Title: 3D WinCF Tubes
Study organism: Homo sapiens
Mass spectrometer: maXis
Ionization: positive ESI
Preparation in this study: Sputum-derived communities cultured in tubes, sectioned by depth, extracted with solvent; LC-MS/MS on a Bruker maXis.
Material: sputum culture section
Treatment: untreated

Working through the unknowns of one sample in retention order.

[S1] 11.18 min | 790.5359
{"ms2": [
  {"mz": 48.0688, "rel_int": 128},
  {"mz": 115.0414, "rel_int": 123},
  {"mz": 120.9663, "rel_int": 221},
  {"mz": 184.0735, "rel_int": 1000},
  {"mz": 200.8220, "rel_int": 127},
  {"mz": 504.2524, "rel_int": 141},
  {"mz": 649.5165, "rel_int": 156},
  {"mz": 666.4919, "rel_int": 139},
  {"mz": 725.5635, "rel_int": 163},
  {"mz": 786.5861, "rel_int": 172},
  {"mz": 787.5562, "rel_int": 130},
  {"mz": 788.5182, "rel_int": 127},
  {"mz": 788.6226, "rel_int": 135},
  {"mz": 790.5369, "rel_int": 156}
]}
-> Best ion formula, uncertain: C45H77NO8P+.

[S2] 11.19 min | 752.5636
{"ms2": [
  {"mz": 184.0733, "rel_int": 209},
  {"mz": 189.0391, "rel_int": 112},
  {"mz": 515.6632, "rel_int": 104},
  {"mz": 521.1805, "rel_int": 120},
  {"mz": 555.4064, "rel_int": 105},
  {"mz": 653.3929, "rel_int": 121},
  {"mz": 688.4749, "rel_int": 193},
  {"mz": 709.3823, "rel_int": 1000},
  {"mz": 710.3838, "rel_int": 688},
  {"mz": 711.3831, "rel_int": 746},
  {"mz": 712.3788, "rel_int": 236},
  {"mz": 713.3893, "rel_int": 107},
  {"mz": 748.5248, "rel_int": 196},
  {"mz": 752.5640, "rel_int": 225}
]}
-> Best ion formula, uncertain: C41H79NNaO9+. This ion alone may not settle the call. Some main peaks are unassigned, so the spectrum may be mixed.

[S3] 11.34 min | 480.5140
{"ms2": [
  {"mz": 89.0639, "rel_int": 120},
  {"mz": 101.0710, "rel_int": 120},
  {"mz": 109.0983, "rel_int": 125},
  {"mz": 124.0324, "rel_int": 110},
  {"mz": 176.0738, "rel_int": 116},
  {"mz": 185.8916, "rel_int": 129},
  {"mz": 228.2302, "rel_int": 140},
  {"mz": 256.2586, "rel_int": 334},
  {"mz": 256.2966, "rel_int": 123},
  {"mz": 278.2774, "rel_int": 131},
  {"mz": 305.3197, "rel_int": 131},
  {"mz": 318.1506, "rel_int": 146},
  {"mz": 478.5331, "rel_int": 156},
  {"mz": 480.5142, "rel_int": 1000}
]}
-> Best ion formula, uncertain: C32H66NO+. This scan alone may not settle the call.

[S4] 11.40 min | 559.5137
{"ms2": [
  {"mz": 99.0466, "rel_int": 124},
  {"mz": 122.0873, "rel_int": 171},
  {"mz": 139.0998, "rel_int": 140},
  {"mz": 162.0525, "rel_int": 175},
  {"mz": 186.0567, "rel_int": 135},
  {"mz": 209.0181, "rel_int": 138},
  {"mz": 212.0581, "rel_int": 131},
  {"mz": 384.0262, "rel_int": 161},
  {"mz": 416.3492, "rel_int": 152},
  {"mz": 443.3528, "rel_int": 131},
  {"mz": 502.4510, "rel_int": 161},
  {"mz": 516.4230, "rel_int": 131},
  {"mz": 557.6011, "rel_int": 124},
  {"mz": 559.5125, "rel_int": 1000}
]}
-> Best ion formula, uncertain: C34H68N2NaO2+. This ion alone may not settle the call.

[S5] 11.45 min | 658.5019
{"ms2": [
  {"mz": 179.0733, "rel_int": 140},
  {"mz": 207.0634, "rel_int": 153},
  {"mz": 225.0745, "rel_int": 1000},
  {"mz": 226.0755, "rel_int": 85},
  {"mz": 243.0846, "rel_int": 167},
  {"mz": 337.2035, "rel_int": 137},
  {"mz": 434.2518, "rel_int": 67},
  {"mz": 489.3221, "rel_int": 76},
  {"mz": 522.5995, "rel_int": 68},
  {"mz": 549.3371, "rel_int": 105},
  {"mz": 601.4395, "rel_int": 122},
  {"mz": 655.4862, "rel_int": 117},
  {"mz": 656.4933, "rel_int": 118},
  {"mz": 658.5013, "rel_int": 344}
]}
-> Candidate ion formulas, none certain: C37H72NO6S+ (score 0.10, explains 80%).

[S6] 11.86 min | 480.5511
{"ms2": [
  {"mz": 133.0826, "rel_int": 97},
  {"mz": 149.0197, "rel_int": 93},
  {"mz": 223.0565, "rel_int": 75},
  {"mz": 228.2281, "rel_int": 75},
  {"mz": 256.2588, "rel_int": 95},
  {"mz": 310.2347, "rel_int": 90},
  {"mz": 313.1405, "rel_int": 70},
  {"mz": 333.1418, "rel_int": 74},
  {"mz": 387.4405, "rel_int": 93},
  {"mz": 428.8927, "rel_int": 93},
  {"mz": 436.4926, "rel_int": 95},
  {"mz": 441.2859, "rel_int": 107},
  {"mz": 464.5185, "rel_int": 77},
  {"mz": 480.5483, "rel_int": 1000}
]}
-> Best ion formula, uncertain: C33H70N+. This scan alone may not settle the call.

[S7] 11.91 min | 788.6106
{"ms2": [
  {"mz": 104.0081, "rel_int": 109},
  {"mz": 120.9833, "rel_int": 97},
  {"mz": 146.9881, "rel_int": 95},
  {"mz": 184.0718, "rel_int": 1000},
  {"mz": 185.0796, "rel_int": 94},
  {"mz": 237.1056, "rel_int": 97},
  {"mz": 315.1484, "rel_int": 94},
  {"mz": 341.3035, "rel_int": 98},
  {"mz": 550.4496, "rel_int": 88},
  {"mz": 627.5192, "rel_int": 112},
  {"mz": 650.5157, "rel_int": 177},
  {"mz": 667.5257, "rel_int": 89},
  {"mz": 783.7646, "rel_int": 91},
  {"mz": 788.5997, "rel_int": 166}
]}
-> A weak lead: PC 36:1, C44H86NO8P, [M+H]+.
Annotated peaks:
m/z 667.5257 C36H76O8P+ loss of C8H11N
m/z 341.3035 C21H41O3+
m/z 185.0796 C9H13O4+

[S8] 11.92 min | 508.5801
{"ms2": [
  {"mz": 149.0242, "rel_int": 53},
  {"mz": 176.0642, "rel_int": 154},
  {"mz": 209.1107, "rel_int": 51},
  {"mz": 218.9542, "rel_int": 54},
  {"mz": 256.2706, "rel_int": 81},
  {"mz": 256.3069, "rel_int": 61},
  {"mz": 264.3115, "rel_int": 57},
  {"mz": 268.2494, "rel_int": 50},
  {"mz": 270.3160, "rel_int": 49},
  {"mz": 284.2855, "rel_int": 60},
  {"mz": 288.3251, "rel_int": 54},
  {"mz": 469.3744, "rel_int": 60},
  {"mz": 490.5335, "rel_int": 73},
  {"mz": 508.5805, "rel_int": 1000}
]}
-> Best ion formula, uncertain: C35H74N+. This scan alone may not settle the call.

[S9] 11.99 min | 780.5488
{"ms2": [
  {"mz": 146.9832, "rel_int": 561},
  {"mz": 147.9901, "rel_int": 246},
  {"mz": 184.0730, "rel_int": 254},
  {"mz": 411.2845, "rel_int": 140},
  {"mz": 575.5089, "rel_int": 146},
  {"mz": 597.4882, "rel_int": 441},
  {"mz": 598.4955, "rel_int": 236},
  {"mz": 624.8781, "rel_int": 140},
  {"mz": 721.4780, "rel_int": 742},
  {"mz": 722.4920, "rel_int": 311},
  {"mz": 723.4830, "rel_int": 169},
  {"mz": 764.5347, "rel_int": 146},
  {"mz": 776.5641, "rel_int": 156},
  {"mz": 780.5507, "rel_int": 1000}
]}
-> Ion C42H80NNaO8P+, likely [M+Na]+ of C42H80NO8P; structure open. This scan alone may not settle the call.
Annotated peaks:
m/z 780.5507 C42H80NNaO8P+ precursor
m/z 721.4780 C39H71NaO8P+ loss of C3H9N
m/z 146.9832 C4H4O4P+

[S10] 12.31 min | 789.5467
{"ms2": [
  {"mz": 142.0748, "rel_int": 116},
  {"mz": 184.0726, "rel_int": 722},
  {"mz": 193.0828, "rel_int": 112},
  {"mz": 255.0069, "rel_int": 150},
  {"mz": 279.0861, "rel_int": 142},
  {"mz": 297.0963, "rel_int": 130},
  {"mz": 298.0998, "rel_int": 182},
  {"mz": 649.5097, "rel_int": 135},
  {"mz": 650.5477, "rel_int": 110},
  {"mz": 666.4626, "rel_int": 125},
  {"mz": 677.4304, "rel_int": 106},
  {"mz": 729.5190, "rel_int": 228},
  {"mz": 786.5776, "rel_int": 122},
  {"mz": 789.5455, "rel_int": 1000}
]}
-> Mass differences fit C2H4O2 to 729.5190.

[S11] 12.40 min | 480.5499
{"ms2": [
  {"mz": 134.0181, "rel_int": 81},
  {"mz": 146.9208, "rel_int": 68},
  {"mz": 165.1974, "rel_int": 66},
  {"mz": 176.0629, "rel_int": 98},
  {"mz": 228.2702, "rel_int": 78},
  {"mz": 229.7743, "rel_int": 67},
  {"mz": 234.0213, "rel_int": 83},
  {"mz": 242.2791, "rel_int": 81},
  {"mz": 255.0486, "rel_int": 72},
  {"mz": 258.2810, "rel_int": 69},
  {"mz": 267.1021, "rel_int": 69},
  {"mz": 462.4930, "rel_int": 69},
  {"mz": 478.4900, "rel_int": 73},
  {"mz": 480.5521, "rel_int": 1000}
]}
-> Best ion formula, uncertain: C33H70N+.

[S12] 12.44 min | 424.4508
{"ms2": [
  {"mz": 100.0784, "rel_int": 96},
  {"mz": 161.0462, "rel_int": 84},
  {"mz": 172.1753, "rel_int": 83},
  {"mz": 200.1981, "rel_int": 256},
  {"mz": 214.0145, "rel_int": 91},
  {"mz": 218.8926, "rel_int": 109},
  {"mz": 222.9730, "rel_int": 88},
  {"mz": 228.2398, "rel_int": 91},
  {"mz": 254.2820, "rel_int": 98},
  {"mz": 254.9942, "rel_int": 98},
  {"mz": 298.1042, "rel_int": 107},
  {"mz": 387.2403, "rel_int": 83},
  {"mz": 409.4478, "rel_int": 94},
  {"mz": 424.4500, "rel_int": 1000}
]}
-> Best ion formula, uncertain: C28H58NO+. This scan alone may not settle the call.

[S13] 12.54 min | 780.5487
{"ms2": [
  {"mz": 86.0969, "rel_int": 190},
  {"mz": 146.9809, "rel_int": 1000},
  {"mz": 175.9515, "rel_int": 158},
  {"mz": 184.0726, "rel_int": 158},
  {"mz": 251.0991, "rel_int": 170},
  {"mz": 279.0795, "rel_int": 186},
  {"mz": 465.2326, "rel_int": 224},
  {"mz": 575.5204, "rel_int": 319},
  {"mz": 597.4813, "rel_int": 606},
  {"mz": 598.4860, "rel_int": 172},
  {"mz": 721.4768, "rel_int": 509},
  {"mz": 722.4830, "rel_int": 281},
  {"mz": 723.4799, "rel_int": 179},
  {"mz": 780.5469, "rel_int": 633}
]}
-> A weak lead: PC 34:2, C42H80NO8P, [M+Na]+.
Annotated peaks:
m/z 780.5469 C42H80NNaO8P+ precursor
m/z 721.4768 C39H71NaO8P+ loss of C3H9N
m/z 146.9809 C2H5NaO4P+
m/z 86.0969 C5H12N+

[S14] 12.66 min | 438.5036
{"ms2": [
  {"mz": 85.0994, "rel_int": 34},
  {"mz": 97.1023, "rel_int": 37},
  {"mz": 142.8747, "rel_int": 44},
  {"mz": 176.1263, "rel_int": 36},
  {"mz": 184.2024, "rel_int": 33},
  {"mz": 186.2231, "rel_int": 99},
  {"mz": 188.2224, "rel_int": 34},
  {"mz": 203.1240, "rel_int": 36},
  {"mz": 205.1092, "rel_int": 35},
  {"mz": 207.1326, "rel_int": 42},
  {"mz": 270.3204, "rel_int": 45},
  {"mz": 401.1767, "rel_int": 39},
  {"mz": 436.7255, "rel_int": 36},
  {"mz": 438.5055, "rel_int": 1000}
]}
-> Best ion formula, uncertain: C30H64N+. This scan alone may not settle the call.

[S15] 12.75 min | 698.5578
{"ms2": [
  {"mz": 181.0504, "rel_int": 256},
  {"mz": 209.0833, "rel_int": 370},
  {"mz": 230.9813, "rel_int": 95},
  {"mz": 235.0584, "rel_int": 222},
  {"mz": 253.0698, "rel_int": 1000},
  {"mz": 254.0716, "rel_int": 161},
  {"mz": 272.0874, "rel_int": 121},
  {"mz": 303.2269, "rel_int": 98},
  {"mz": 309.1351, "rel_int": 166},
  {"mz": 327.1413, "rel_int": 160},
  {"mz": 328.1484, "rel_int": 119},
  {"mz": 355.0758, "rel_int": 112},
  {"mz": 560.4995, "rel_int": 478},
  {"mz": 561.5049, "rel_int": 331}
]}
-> Best ion formula, uncertain: C40H76NO8+.
Annotated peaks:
m/z 561.5049 C33H69O6+ loss of C7H7NO2
m/z 560.4995 C36H66NO3+ loss of C4H10O5
m/z 327.1413 C16H23O7+
m/z 253.0698 C12H13O6+
m/z 235.0584 C12H11O5+
m/z 181.0504 C9H9O4+

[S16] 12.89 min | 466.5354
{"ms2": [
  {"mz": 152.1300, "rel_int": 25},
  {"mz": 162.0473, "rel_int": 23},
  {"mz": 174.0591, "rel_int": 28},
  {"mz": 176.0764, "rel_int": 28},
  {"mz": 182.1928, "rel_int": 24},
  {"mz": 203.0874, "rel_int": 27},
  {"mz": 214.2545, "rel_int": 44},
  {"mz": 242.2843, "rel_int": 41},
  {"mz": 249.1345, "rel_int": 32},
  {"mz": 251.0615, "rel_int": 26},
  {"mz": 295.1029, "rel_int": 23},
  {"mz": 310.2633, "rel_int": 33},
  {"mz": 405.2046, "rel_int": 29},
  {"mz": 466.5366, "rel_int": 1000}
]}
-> Best ion formula, uncertain: C32H68N+. This scan alone may not settle the call.

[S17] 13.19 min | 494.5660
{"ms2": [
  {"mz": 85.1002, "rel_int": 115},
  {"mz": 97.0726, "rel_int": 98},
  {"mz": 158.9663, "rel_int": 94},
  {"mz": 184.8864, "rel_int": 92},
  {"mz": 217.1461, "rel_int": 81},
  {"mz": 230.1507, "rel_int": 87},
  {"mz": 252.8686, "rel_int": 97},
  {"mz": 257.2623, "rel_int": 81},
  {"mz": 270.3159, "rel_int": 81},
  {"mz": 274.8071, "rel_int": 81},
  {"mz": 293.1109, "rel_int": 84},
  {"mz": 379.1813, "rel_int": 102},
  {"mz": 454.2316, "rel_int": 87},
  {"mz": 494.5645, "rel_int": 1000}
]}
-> Best ion formula, uncertain: C34H72N+.
